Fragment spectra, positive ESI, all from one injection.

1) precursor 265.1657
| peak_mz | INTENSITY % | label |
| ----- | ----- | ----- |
| 265.1656 | 100 | C13H21N4O2+ precursor |
| 103.0757 | 78 | C5H11O2+ loss of C8H10N4 |
| 100.0761 | 72 | C5H10NO+ loss of C8H11N3O |
| 248.1391 | 61 | C13H18N3O2+ loss of NH3 |
| 75.1003 | 37 |  |
| 149.0710 | 18 | C8H9N2O+ loss of C5H12N2O |
| 87.0446 | 17 | C4H7O2+ loss of C9H14N4 |
| 129.0911 | 14 | C7H13O2+ loss of C6H8N4 |
| 147.1014 | 13 |  |
| 89.0601 | 12 |  |
| 249.1457 | 12 |  |
| 85.0654 | 11 | C5H9O+ loss of C8H12N4O |
| 192.0765 | 10 | C9H10N3O2+ loss of C4H11N |
| 167.0815 | 9 | C8H11N2O2+ loss of C5H10N2 |
| 123.0932 | 7 | C7H11N2+ loss of C6H10N2O2 |
| 114.0915 | 7 | C6H12NO+ loss of C7H9N3O |
| 133.0875 | 6 |  |
| 175.0501 | 6 |  |
| 193.0995 | 6 | C10H13N2O2+ loss of C3H8N2 |
| 88.0763 | 6 | C4H10NO+ loss of C9H11N3O |
| 249.1727 | 5 |  |
| 101.0805 | 4 |  |
Result: Ion C13H21N4O2+, likely [M+H]+ of C13H20N4O2; structure open. (p = 0.88). Elutes at 2.9 min.

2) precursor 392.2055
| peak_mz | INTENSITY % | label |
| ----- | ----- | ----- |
| 149.0233 | 100 |  |
| 392.2054 | 87 | C20H27N5NaO2+ precursor |
| 319.1162 | 54 | C16H16N4NaO2+ loss of C4H11N |
| 150.0266 | 15 |  |
| 320.1194 | 11 |  |
| 167.0337 | 9 | C7H4N4Na+ |
| 270.1204 | 4 | C13H17N3NaO2+ loss of C7H10N2 |
| 89.0601 | 4 |  |
| 133.0856 | 3 |  |
| 114.0913 | 3 |  |
| 158.1177 | 3 |  |
| 155.0698 | 3 |  |
| 130.1595 | 3 |  |
| 362.1209 | 2 |  |
| 151.0282 | 2 |  |
| 123.0916 | 2 |  |
| 215.1188 | 2 |  |
| 347.0218 | 2 |  |
| 168.0379 | 2 |  |
| 173.0807 | 1 |  |
| 149.0707 | 1 |  |
Result: Ion C20H27N5NaO2+, likely [M+Na]+ of C20H27N5O2; structure open. This ion alone may not settle the call. (p = 0.80). Elutes at 2.9 min.

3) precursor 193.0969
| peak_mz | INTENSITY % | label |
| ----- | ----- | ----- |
| 193.0970 | 100 | C10H13N2O2+ precursor |
| 175.0501 | 84 |  |
| 147.0552 | 62 | C8H7N2O+ loss of C2H6O |
| 135.0439 | 45 | C8H7O2+ loss of C2H6N2 |
| 175.0863 | 31 | C10H11N2O+ loss of H2O |
| 149.0708 | 29 | C8H9N2O+ loss of C2H4O |
| 112.1123 | 17 |  |
| 149.1071 | 16 | C9H13N2+ loss of CO2 |
| 121.0762 | 13 | C7H9N2+ loss of C3H4O2 |
| 176.0558 | 10 |  |
| 124.0758 | 8 | C7H10NO+ loss of C3H3NO |
| 132.0442 | 7 | C8H6NO+ loss of C2H7NO |
| 150.0551 | 7 | C8H8NO2+ loss of C2H5N |
| 148.0607 | 7 |  |
| 106.0655 | 6 | C7H8N+ loss of C3H5NO2 |
| 120.0448 | 6 | C7H6NO+ loss of C3H7NO |
| 170.9753 | 5 |  |
| 89.0610 | 5 |  |
| 104.0508 | 5 | C7H6N+ loss of C3H7NO2 |
| 176.0921 | 4 |  |
| 107.9611 | 4 |  |
| 160.0652 | 4 |  |
Result: Best ion formula, uncertain: C10H13N2O2+. (p = 0.88). Elutes at 2.9 min.

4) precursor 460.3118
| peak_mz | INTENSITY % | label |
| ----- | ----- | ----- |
| 103.0757 | 100 | C5H11O2+ |
| 147.1015 | 37 | C7H15O3+ |
| 460.3111 | 11 | C20H46NO10+ precursor |
| 104.0790 | 7 |  |
| 123.0918 | 6 |  |
| 89.0602 | 6 | C4H9O2+ |
| 133.0859 | 5 | C6H13O3+ |
| 148.1050 | 3 |  |
| 443.2847 | 2 |  |
| 114.0916 | 2 |  |
| 117.0912 | 2 |  |
| 149.0708 | 2 |  |
| 191.1275 | 2 |  |
| 177.1122 | 1 |  |
| 271.1553 | 1 |  |
Result: Tentatively COCCOCCOCCOCCOCCOCCOCCOCCOCCOC (C20H42O10, [M+NH4]+). Likely class: Organooxygen compounds. (p = 0.65). Elutes at 2.9 min.
Structure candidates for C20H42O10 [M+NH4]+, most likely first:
COCCOCCOCCOCCOCCOCCOCCOCCOCCOC 65%
none of these 35%

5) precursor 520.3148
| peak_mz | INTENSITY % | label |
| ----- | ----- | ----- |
| 103.0757 | 100 | C5H11O2+ |
| 147.0471 | 34 | C6H11O2S+ |
| 147.1014 | 31 | C7H15O3+ |
| 191.0732 | 18 | C8H15O3S+ |
| 95.0163 | 13 | C2H7O2S+ |
| 235.0992 | 9 |  |
| 165.0577 | 6 | C6H13O3S+ |
| 104.0790 | 6 |  |
| 121.0317 | 5 | C4H9O2S+ |
| 179.0731 | 5 | C7H15O3S+ |
| 135.0472 | 4 | C5H11O2S+ |
| 148.0488 | 3 |  |
| 89.0601 | 3 |  |
| 189.0941 | 3 |  |
| 87.0445 | 3 |  |
| 145.0678 | 3 |  |
| 485.2768 | 3 |  |
| 117.0912 | 3 |  |
| 77.0059 | 3 |  |
| 148.1046 | 3 |  |
| 109.0318 | 2 |  |
| 159.1017 | 2 |  |
Result: Best ion formula, uncertain: C22H50NO10S+. (p = 0.85). Elutes at 2.9 min.

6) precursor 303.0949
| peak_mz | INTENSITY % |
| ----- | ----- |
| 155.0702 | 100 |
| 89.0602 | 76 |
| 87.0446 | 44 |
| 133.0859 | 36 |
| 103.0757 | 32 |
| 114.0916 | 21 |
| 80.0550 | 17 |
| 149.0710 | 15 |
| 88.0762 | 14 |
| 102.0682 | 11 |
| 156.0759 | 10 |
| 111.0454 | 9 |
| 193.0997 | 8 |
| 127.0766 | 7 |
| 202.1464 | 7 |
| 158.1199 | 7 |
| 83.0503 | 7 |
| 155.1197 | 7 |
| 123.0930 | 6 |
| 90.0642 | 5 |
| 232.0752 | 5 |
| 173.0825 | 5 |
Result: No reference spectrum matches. Ranked ion formulas (unconfirmed): C10H15N4O7+ (83% of fragment height). Small ions: 123.0930 C7H11N2+, 89.0602 C4H9O2+, 88.0762 C4H10NO+, 87.0446 C4H7O2+. Elutes at 2.9 min.

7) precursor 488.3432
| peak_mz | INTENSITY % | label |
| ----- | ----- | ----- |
| 103.0757 | 100 | C5H11O2+ |
| 193.0971 | 82 |  |
| 89.0602 | 49 | C4H9O2+ |
| 147.1015 | 44 | C7H15O3+ |
| 133.0860 | 35 | C6H13O3+ |
| 488.3430 | 28 | C22H50NO10+ precursor |
| 341.2168 | 22 | C15H33O8+ loss of C7H17NO2 |
| 149.0710 | 12 |  |
| 177.1121 | 11 | C8H17O4+ |
| 123.0919 | 7 |  |
| 194.1001 | 6 |  |
| 104.0790 | 5 |  |
| 87.0447 | 5 | C4H7O2+ |
| 175.0858 | 3 |  |
| 233.1278 | 3 |  |
| 342.2199 | 3 |  |
| 121.0762 | 2 |  |
| 148.1053 | 2 |  |
| 191.1275 | 2 |  |
| 447.3451 | 2 |  |
| 297.1898 | 2 |  |
| 117.0912 | 2 |  |
Result: Best ion formula, uncertain: C22H50NO10+. Likely class: Organooxygen compounds. A better scan would help confirm this. (p = 0.89). Elutes at 2.9 min.

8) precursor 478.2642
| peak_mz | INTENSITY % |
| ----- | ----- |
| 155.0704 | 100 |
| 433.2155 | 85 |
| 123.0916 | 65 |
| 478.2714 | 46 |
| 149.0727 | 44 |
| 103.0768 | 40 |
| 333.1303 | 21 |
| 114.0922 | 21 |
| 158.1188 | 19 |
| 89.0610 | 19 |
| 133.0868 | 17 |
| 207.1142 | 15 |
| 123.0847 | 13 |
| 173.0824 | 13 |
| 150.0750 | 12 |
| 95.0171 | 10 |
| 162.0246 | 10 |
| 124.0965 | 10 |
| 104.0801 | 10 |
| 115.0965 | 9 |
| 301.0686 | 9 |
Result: Best ion formula, uncertain: C20H41NNaO10+. This ion alone may not settle the call. Elutes at 2.9 min.

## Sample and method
Source: Homo sapiens
Instrument: Q Exactive
Study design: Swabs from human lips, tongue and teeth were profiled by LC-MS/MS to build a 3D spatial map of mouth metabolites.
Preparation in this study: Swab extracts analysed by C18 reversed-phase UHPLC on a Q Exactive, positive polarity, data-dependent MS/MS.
Method: C18 RP-UHPLC, Q Exactive, positive mode
Material: mouth swab
Title: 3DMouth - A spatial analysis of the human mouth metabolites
